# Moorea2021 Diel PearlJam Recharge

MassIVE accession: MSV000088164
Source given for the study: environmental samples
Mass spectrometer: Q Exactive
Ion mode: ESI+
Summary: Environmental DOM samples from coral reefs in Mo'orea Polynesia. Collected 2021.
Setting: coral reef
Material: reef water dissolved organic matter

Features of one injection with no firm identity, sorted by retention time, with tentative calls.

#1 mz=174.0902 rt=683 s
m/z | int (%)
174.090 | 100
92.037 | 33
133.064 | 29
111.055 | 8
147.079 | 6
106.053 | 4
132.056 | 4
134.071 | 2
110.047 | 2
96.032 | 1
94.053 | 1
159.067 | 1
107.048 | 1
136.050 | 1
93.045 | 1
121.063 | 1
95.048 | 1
Mass differences fit HCN to 147.079. Small ions: 134.071 C7H8N3+, 132.056 C7H6N3+.

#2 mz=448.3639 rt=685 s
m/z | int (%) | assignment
227.164 | 100 | C13H23O3+
199.133 | 83 | C11H19O3+
213.149 | 59 | C12H21O3+
109.101 | 40 | C8H13+
299.222 | 22 | 
355.285 | 21 | C21H39O4+
185.117 | 15 | C10H17O3+
131.107 | 15 | C7H15O2+
341.270 | 14 | 
83.086 | 13 | C6H11+
103.076 | 12 | C5H11O2+
287.222 | 12 | C16H31O4+
197.154 | 11 | C12H21O2+
111.117 | 11 | C8H15+
211.169 | 10 | C13H23O2+
173.118 | 10 | C9H17O3+
127.112 | 10 | C8H15O+
155.107 | 10 | C9H15O2+
Best ion formula, uncertain: C24H50NO6+.

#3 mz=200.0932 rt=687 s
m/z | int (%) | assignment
136.051 | 100 | 
159.067 | 93 | C8H7N4+
160.075 | 93 | C8H8N4+•
200.093 | 88 | C10H10N5+ (precursor)
118.040 | 69 | C6H4N3+
109.040 | 35 | 
133.064 | 22 | C7H7N3+•
173.082 | 14 | C9H9N4+
132.056 | 14 | C7H6N3+
177.077 | 6 | 
122.071 | 6 | C6H8N3+
120.056 | 5 | C6H6N3+
171.181 | 5 | 
95.086 | 4 | 
77.014 | 4 | 
126.066 | 3 | 
150.066 | 3 | 
146.071 | 3 | 
Ion formula C10H10N5+; adduct and structure open.
